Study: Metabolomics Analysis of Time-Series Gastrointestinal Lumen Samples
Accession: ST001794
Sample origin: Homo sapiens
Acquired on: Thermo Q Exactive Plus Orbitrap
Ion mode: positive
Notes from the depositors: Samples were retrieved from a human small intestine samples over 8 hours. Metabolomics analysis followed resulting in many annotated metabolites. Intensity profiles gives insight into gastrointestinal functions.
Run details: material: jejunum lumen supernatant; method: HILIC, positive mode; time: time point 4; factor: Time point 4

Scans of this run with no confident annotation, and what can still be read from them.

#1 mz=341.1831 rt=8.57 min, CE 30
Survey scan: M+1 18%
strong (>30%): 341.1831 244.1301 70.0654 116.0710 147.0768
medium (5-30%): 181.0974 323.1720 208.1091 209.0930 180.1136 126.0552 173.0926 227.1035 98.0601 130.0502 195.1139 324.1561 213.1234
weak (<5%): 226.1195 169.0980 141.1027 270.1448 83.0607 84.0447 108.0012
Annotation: Likely Pro-Pro-Gln, NC(=O)CCC(NC(=O)C1CCCN1C(=O)C1CCCN1)C(=O)O or a close isomer (C15H24N4O5, [M+H]+). (p = 0.74).
Ranked candidates for C15H24N4O5 [M+H]+: Pro-Pro-Gln, NC(=O)CCC(NC(=O)C1CCCN1C(=O)C1CCCN1)C(=O)O (0.74) | other (0.26)
Peak formulas, by exact mass: 341.1831 C15H25N4O5+ precursor | 324.1561 C15H22N3O5+ | 323.1720 C15H23N4O4+ | 244.1301 C10H18N3O4+ | 227.1035 C10H15N2O4+ | 226.1195 C10H16N3O3+ | 213.1234 C10H17N2O3+ | 209.0930 C10H13N2O3+ | 208.1091 C10H14N3O2+ | 195.1139 C10H15N2O2+ | 181.0974 C9H13N2O2+ | 180.1136 C9H14N3O+ | 173.0926 C7H13N2O3+ | 147.0768 C5H11N2O3+ | 130.0502 C5H8NO3+ | 126.0552 C6H8NO2+ | 116.0710 C5H10NO2+ | 98.0601 C5H8NO+ | 70.0654 C4H8N+

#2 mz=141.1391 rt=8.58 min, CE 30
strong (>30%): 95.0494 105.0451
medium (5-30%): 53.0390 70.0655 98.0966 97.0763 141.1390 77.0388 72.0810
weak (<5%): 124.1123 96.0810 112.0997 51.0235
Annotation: Ion C8H17N2+, likely [M+H]+ of C8H16N2; structure open. Much of the strong signal is not assigned to this ion. The spectrum may be mixed.

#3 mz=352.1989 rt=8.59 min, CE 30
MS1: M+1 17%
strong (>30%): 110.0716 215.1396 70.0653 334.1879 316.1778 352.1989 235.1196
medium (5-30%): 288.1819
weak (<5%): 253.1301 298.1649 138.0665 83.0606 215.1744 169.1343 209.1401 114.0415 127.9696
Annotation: Tentatively CC(C)C(NC(=O)C1CCCN1C(=O)C(N)Cc1cnc[nH]1)C(=O)O or a related isomer (C16H25N5O4, [M+H]+). (p = 0.51).
Ranked candidates for C16H25N5O4 [M+H]+: CC(C)C(NC(=O)C1CCCN1C(=O)C(N)Cc1cnc[nH]1)C(=O)O (0.35) | CC(C)C(NC(=O)C(Cc1cnc[nH]1)NC(=O)C1CCCN1)C(=O)O (0.08) | other (0.57)
Peak formulas, by exact mass: 352.1989 C16H26N5O4+ precursor | 334.1879 C16H24N5O3+ | 316.1778 C16H22N5O2+ | 288.1819 C15H22N5O+ | 235.1196 C11H15N4O2+ | 215.1396 C10H19N2O3+ | 110.0716 C5H8N3+ | 70.0653 C4H8N+

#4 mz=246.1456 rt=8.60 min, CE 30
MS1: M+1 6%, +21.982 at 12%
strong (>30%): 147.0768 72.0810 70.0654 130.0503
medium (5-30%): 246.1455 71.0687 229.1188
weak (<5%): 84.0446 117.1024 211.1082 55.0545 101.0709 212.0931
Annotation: Tentatively H-Val-Gln-OH, CC(C)C(N)C(=O)NC(CCC(N)=O)C(=O)O or a related isomer (C10H19N3O4, [M+H]+). Class: Carboxylic acids and derivatives. (p = 0.64).
Ranked candidates for C10H19N3O4 [M+H]+: H-Val-Gln-OH, CC(C)C(N)C(=O)NC(CCC(N)=O)C(=O)O (0.64) | other (0.36)
Peak formulas, by exact mass: 246.1455 C10H20N3O4+ precursor | 229.1188 C10H17N2O4+ | 147.0768 C5H11N2O3+ | 130.0503 C5H8NO3+ | 72.0810 C4H10N+ | 70.0654 C4H8N+

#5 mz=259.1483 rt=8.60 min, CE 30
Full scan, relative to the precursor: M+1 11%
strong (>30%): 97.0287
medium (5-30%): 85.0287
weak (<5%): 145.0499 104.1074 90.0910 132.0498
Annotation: Small ions: 97.0287 C5H5O2+, 85.0287 C4H5O2+.

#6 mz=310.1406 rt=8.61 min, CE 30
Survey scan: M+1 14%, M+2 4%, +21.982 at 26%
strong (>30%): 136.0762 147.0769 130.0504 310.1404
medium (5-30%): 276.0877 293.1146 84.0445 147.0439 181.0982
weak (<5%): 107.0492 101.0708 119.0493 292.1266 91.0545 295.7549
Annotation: Likely tyrosylglutamine, NC(=O)CCC(NC(=O)C(N)Cc1ccc(O)cc1)C(=O)O or a close isomer (C14H19N3O5, [M+H]+). Class: Carboxylic acids and derivatives. (p = 0.77).
Ranked candidates for C14H19N3O5 [M+H]+: tyrosylglutamine, NC(=O)CCC(NC(=O)C(N)Cc1ccc(O)cc1)C(=O)O (0.77) | other (0.23)
Peak formulas, by exact mass: 310.1404 C14H20N3O5+ precursor | 293.1146 C14H17N2O5+ | 181.0982 C9H13N2O2+ | 147.0769 C5H11N2O3+ | 147.0439 C9H7O2+ | 136.0762 C8H10NO+ | 130.0504 C5H8NO3+ | 107.0492 C7H7O+ | 84.0445 C4H6NO+

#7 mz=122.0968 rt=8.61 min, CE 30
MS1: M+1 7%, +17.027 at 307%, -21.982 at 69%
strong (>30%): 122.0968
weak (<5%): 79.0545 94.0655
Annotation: Ion C8H12N+, likely [M+H]+ of C8H11N; structure open. This scan alone may not settle the call. (p = 0.88).
Ranked candidates for C8H11N [M+H]+: 5-Ethyl-2-methylpyridine, CCc1ccc(C)nc1 (0.33) | 2,4,6-Trimethylpyridine, Cc1cc(C)nc(C)c1 (0.05) | 2-Ethylaniline, CCc1ccccc1N (0.05) | other (0.57)
Peak formulas, by exact mass: 122.0968 C8H12N+ precursor | 94.0655 C6H8N+ | 79.0545 C6H7+

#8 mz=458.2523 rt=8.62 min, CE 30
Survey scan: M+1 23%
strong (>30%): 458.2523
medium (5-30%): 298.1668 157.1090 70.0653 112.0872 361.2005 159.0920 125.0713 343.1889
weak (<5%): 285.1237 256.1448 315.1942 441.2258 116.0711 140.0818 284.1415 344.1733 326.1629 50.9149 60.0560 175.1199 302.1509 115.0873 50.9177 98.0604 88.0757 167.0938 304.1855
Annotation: Tentatively NC(N)=NCCCC(N)C(=O)NC(Cc1c[nH]c2ccccc12)C(=O)N1CCCC1C(=O)O or a related isomer (C22H31N7O4, [M+H]+). Class: Carboxylic acids and derivatives. (p = 0.63).
Ranked candidates for C22H31N7O4 [M+H]+: NC(N)=NCCCC(N)C(=O)NC(Cc1c[nH]c2ccccc12)C(=O)N1CCCC1C(=O)O (0.63) | other (0.37)
Peak formulas, by exact mass: 458.2523 C22H32N7O4+ precursor | 441.2258 C22H29N6O4+ | 361.2005 C19H27N3O4+• | 344.1733 C17H22N5O3+ | 343.1889 C17H23N6O2+ | 326.1629 C17H20N5O2+ | 315.1942 C16H23N6O+ | 302.1509 C16H20N3O3+ | 298.1668 C16H20N5O+ | 285.1237 C16H17N2O3+ | 256.1448 C15H18N3O+ | 175.1199 C6H15N4O2+ | 159.0920 C10H11N2+ | 157.1090 C6H13N4O+ | 140.0818 C6H10N3O+ | 125.0713 C6H9N2O+ | 116.0711 C5H10NO2+ | 115.0873 C5H11N2O+ | 112.0872 C5H10N3+ | 70.0653 C4H8N+

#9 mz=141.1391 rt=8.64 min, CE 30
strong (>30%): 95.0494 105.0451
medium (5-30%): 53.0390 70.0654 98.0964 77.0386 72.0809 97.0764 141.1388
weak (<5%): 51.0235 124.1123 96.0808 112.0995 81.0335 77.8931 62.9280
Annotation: Ion C8H17N2+, likely [M+H]+ of C8H16N2; structure open. Much of the strong signal is not assigned to this ion. The spectrum may be mixed.

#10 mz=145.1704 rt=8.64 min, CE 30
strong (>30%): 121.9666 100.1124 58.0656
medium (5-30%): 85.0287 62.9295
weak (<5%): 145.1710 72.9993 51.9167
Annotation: Ion C8H21N2+, likely [M+H]+ of C8H20N2; structure open. Much of the strong signal is not assigned to this ion. The spectrum may be mixed.

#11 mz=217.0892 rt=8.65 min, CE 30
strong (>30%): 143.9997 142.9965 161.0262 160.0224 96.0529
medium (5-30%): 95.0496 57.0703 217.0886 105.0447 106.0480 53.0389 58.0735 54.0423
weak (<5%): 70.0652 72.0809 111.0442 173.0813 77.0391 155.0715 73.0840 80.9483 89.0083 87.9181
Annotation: Likely magnesium adduct ion: MgC4H16N3O4Na+. (p = 0.55)

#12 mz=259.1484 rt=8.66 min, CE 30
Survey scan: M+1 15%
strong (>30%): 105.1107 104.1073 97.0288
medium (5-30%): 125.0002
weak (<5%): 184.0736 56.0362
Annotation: Small ions: 104.1073 C5H14NO+, 97.0288 C5H5O2+. Often a marker: 104.1073 (choline); isomers are possible.

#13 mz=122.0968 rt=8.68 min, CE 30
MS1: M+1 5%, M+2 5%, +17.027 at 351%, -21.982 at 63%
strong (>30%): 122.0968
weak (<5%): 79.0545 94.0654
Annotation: The ion is C8H12N+. This scan alone may not settle the call. (p = 0.97).
Peak formulas, by exact mass: 122.0968 C8H12N+ precursor | 94.0654 C6H8N+ | 79.0545 C6H7+

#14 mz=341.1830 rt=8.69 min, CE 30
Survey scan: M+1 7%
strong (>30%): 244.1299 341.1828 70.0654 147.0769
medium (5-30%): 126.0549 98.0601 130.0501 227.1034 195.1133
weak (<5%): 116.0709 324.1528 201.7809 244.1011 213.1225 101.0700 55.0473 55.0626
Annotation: Likely Pro-Pro-Gln, NC(=O)CCC(NC(=O)C1CCCN1C(=O)C1CCCN1)C(=O)O or a close isomer (C15H24N4O5, [M+H]+). Class: Polypeptides. (p = 0.73).
Ranked candidates for C15H24N4O5 [M+H]+: Pro-Pro-Gln, NC(=O)CCC(NC(=O)C1CCCN1C(=O)C1CCCN1)C(=O)O (0.73) | other (0.27)
Peak formulas, by exact mass: 341.1828 C15H25N4O5+ precursor | 244.1299 C10H18N3O4+ | 227.1034 C10H15N2O4+ | 195.1133 C10H15N2O2+ | 147.0769 C5H11N2O3+ | 130.0501 C5H8NO3+ | 126.0549 C6H8NO2+ | 98.0601 C5H8NO+ | 70.0654 C4H8N+

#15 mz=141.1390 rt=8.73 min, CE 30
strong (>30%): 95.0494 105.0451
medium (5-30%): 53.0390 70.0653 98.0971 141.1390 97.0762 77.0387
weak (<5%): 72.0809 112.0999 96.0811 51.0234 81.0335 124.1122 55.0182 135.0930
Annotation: Ion C8H17N2+, likely [M+H]+ of C8H16N2; structure open. Much of the strong signal is not assigned to this ion. The spectrum may be mixed.
